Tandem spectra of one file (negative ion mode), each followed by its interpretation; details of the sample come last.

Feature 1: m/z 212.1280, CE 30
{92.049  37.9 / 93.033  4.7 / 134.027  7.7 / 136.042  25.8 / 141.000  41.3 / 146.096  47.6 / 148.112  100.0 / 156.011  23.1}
Neutral losses: CH2O2 + H2O to 148.112. Formula: undetermined. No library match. The spectrum may be mixed. Eluted at 765 s.

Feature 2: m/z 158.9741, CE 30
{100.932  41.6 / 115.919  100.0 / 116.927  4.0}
Reads as inorganic or metal-containing ion. Eluted at 765 s.

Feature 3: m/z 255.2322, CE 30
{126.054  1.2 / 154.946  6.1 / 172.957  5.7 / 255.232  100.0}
Best ion formula, uncertain: C16H31O2-. This scan alone may not settle the call. Eluted at 766 s.

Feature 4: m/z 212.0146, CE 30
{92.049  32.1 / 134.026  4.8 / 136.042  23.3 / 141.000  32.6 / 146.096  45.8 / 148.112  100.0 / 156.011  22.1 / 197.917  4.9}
Formula: undetermined. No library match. The spectrum may be mixed. Eluted at 767 s.

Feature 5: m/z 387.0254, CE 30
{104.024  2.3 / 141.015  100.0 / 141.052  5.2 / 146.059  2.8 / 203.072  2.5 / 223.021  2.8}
Reads as salt cluster ion (C10H15O10Na4-). Eluted at 767 s.

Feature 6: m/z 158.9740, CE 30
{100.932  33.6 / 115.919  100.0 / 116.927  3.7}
Reads as inorganic or metal-containing ion. Eluted at 768 s.

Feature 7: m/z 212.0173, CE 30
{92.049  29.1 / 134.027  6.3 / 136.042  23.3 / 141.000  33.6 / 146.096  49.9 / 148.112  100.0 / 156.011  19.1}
Formula: undetermined. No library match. The spectrum may be mixed. Eluted at 768 s.

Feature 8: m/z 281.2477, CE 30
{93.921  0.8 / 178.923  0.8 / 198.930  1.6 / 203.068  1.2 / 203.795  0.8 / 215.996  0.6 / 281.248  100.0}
Best ion formula, uncertain: C18H33O2-. Eluted at 768 s.

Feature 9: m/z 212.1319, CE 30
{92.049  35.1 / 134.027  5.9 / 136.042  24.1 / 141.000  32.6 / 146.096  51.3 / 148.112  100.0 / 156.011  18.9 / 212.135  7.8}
Formula: undetermined. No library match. The spectrum may be mixed. Eluted at 768 s.

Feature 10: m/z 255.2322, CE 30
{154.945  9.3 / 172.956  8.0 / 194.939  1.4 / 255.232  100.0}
Best ion formula, uncertain: C16H31O2-. Eluted at 768 s.

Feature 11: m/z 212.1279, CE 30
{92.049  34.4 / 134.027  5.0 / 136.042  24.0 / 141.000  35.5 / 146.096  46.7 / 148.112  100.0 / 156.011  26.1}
Neutral losses: CH2O2 + H2O to 148.112. Formula: undetermined. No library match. The spectrum may be mixed. Eluted at 769 s.

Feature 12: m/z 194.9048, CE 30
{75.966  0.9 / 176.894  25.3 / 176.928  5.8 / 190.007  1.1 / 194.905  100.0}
Reads as inorganic or metal-containing ion. Eluted at 770 s.

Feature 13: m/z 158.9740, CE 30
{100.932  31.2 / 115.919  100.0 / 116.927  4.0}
Reads as inorganic or metal-containing ion. Eluted at 770 s.

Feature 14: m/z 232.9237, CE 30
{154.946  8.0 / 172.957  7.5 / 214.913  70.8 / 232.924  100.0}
Reads as inorganic or metal-containing ion. Eluted at 770 s.

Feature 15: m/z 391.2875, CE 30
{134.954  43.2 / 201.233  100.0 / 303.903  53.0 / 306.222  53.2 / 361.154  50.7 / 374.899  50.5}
Best ion formula, uncertain: C21H43O4S-. This scan alone may not settle the call. Some main peaks are unassigned, so the spectrum may be mixed. Eluted at 770 s.

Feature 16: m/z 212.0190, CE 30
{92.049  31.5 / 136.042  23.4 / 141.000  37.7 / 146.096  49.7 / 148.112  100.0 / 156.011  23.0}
Formula: undetermined. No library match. The spectrum may be mixed. Eluted at 771 s.

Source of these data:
Species: Homo sapiens
Acquired on: Thermo Q Exactive Plus Orbitrap
Time: time point 11
Method: CSH, negative mode
Material: jejunum lumen supernatant
Run details: factor: Time point 11
Data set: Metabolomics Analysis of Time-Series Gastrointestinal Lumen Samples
